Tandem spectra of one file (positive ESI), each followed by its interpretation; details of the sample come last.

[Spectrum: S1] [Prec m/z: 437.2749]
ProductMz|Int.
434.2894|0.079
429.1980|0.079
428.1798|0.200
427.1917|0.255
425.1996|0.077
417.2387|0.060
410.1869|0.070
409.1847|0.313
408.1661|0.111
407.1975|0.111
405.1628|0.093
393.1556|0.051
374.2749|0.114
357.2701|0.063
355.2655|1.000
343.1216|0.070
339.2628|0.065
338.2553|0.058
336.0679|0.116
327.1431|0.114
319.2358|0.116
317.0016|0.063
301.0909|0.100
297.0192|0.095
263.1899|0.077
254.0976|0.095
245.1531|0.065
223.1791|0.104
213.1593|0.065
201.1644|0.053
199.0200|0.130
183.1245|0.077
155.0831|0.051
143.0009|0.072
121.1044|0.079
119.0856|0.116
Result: Best ion formula, uncertain: C25H41O4S+. A better scan would help confirm this. Some main peaks are unassigned, so the spectrum may be mixed. tR 4.9 min.

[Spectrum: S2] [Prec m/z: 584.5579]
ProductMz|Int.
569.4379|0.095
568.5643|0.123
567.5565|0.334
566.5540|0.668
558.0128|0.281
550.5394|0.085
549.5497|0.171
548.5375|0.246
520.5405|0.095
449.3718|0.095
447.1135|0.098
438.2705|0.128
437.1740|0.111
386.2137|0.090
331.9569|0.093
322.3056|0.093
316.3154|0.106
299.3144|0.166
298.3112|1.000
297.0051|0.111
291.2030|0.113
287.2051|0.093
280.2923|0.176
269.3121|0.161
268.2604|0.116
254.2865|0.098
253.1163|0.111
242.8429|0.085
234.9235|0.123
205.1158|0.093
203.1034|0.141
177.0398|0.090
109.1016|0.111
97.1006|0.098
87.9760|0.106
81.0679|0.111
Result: Best ion formula, uncertain: C36H74NO4+. A better scan would help confirm this. tR 6.3 min.
Peak assignments: 566.5540: C36H72NO3+ loss of H2O; 548.5375: C36H70NO2+ loss of 2 H2O; 298.3112: C19H40NO+; 109.1016: C8H13+; 97.1006: C7H13+

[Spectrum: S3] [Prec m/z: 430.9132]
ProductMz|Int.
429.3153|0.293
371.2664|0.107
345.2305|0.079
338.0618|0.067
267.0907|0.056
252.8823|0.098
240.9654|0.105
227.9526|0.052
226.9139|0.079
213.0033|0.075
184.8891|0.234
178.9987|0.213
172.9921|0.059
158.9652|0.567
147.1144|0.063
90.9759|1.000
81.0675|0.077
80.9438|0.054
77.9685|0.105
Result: Reads as inorganic or metal-containing ion. A better scan would help confirm this. tR 6.7 min.

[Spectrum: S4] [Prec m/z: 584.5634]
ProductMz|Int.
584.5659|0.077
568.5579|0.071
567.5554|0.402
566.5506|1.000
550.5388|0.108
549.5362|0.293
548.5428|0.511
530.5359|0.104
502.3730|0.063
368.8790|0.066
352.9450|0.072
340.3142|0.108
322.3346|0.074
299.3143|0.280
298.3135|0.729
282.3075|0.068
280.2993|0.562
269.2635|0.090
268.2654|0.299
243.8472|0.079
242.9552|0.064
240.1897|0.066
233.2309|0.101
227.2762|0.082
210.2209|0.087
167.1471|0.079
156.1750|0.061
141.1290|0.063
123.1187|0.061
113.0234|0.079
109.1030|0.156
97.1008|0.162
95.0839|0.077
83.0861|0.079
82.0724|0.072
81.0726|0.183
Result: Ion C36H74NO4+, likely [M+H]+ of C36H73NO4; structure open. A better scan would help confirm this. tR 6.4 min.
Peak assignments: 584.5659: precursor; 566.5506: C36H72NO3+ loss of H2O; 548.5428: C36H70NO2+ loss of 2 H2O; 280.2993: C19H38N+; 210.2209: C14H28N+; 156.1750: C10H22N+; 113.0234: C5H5O3+; 97.1008: C7H13+; 83.0861: C6H11+

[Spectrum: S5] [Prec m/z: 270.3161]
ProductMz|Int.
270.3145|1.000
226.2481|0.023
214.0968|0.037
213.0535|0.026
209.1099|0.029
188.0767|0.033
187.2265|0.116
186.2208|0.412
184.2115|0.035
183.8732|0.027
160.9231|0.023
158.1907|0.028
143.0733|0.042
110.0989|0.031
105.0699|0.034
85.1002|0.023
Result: Ion formula C18H40N+; adduct and structure open. A better scan would help confirm this. tR 5.2 min.
Peak assignments: 270.3145: precursor; 186.2208: C12H28N+ loss of C6H12; 158.1907: C10H24N+ loss of C8H16; 85.1002: C6H13+ loss of C12H27N

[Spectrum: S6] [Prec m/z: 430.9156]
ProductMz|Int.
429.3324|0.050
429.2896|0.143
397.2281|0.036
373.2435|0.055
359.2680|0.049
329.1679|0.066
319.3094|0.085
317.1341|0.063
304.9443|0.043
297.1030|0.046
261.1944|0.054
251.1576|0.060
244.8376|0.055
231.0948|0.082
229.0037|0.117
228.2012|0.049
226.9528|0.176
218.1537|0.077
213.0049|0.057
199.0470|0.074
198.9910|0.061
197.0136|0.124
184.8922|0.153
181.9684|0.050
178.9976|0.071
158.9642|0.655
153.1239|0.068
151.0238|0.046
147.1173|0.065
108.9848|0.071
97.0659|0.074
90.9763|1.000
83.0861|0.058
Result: Reads as inorganic or metal-containing ion. A better scan would help confirm this. tR 6.8 min.

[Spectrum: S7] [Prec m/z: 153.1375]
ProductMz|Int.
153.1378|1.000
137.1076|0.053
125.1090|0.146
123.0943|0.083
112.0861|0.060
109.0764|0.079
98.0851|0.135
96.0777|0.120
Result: Best ion formula, uncertain: C9H17N2+. tR 6.5 min.

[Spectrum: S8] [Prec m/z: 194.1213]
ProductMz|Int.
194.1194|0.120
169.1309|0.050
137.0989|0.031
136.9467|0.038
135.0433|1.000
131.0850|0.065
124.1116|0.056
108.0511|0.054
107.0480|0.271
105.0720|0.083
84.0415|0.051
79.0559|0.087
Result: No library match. Formula: undetermined. tR 4.6 min.

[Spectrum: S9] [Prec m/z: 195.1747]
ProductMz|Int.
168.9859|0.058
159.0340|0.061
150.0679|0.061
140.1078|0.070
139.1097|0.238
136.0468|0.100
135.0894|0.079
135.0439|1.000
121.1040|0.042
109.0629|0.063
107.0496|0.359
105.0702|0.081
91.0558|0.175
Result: Ion formula C13H23O+; adduct and structure open. A better scan would help confirm this. Some main peaks are unassigned, so the spectrum may be mixed. tR 6.2 min.

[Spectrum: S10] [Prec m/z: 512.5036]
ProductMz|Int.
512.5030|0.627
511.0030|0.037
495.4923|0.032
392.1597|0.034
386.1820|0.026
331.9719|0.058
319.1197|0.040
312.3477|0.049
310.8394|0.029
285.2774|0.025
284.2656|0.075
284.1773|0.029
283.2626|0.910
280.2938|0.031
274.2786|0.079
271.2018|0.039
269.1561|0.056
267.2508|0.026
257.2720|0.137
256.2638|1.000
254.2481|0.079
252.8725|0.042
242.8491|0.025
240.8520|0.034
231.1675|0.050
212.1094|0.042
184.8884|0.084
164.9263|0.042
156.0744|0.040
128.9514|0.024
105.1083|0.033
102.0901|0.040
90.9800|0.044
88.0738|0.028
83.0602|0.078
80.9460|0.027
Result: Ion formula C32H66NO3+; adduct and structure open. A better scan would help confirm this. tR 6.7 min.
Peak assignments: 512.5030: precursor; 283.2626: C18H35O2+; 256.2638: C16H34NO+; 254.2481: C16H32NO+

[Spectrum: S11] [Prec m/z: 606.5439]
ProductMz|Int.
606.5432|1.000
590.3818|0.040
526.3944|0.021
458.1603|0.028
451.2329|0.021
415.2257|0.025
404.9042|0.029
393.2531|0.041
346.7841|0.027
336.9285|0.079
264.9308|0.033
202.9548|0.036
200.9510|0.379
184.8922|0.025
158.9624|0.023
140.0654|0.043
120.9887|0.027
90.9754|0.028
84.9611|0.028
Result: Reads as inorganic or metal-containing ion. tR 6.6 min.

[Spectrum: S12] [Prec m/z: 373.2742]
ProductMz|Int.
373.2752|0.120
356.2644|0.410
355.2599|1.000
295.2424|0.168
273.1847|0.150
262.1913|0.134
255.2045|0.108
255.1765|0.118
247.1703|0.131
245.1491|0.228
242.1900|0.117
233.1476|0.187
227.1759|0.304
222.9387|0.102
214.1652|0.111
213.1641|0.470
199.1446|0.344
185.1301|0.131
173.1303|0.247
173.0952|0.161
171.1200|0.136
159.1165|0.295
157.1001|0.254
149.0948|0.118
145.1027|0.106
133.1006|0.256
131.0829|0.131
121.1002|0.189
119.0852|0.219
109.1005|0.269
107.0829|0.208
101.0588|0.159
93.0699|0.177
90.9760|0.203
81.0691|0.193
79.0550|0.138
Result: Ion formula C24H37O3+; adduct and structure open. tR 5.6 min.

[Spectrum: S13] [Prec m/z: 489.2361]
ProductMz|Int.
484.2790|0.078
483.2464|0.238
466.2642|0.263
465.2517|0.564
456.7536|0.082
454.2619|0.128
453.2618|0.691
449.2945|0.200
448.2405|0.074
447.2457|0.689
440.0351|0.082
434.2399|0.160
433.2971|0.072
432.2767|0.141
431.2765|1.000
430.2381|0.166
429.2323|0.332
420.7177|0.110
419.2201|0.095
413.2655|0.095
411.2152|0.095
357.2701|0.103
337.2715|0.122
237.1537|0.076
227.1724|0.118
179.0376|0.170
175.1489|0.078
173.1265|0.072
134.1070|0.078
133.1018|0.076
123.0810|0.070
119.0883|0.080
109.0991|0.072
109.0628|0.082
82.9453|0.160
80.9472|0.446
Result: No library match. Formula: undetermined. Small ions: 133.1018 C10H13+, 123.0810 C8H11O+. tR 4.9 min.

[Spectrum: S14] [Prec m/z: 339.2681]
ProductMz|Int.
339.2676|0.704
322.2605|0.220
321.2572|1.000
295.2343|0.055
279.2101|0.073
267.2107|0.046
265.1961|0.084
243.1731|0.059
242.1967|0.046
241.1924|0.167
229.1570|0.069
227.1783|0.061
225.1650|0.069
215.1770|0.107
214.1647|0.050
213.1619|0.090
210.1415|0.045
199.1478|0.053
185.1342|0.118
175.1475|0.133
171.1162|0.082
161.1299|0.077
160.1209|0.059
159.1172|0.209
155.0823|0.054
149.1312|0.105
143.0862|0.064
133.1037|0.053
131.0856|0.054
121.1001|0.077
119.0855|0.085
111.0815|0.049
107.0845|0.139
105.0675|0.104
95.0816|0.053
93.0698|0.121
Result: Best ion formula, uncertain: C24H35O+. tR 5.9 min.
Peak assignments: 339.2676: precursor; 321.2572: C24H33+ loss of H2O; 279.2101: C21H27+ loss of C3H8O; 267.2107: C20H27+ loss of C4H8O; 265.1961: C20H25+ loss of C4H10O; 243.1731: C17H23O+ loss of C7H12; 227.1783: C17H23+ loss of C7H12O; 225.1650: C17H21+ loss of C7H14O; 199.1478: C15H19+ loss of C9H16O; 175.1475: C13H19+ loss of C11H16O; 171.1162: C13H15+ loss of C11H20O; 159.1172: C12H15+ loss of C12H20O; 143.0862: C11H11+ loss of C13H24O; 131.0856: C10H11+; 119.0855: C9H11+; 107.0845: C8H11+; 93.0698: C7H9+

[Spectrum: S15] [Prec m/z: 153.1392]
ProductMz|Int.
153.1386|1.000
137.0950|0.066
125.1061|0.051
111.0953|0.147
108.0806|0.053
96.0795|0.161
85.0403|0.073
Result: Ion formula C9H17N2+; adduct and structure open. A better scan would help confirm this. tR 6.5 min.

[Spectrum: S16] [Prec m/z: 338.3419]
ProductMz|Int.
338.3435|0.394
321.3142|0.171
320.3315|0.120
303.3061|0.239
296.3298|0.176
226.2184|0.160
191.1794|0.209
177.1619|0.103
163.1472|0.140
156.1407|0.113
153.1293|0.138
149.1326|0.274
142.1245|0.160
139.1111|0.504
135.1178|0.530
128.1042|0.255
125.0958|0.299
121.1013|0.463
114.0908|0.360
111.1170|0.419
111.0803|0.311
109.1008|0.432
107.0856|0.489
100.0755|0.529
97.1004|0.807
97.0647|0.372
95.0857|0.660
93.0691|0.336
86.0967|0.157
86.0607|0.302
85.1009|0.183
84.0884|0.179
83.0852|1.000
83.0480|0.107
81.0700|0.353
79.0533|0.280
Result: Ion C22H44NO+, likely [M+H]+ of C22H43NO; structure open. tR 6.4 min.
Peak assignments: 338.3435: precursor; 321.3142: C22H41O+ loss of NH3; 320.3315: C22H42N+ loss of H2O; 303.3061: C22H39+ loss of H2O + NH3; 296.3298: C20H42N+ loss of C2H2O; 163.1472: C12H19+ loss of C10H25NO; 149.1326: C11H17+ loss of C11H27NO; 139.1111: C9H15O+ loss of C13H29N; 135.1178: C10H15+; 125.0958: C8H13O+; 121.1013: C9H13+; 114.0908: C6H12NO+; 111.1170: C8H15+; 111.0803: C7H11O+; 109.1008: C8H13+; 107.0856: C8H11+; 100.0755: C5H10NO+; 97.1004: C7H13+; 97.0647: C6H9O+; 95.0857: C7H11+; 93.0691: C7H9+; 86.0967: C5H12N+; 86.0607: C4H8NO+; 85.1009: C6H13+; 83.0852: C6H11+; 81.0700: C6H9+; 79.0533: C6H7+

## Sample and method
Organism or sample type: Bacteroides fragilis
Acquired on: maXis
Sample: method: polar C18 reverse phase, positive ESI, maXis Q-ToF; extract: methanol; medium: reinforced clostridial medium with bile salts; material: bacterial culture; time: 72 h anaerobic incubation; strain: Bacteroides fragilis CL07T00C01
Project: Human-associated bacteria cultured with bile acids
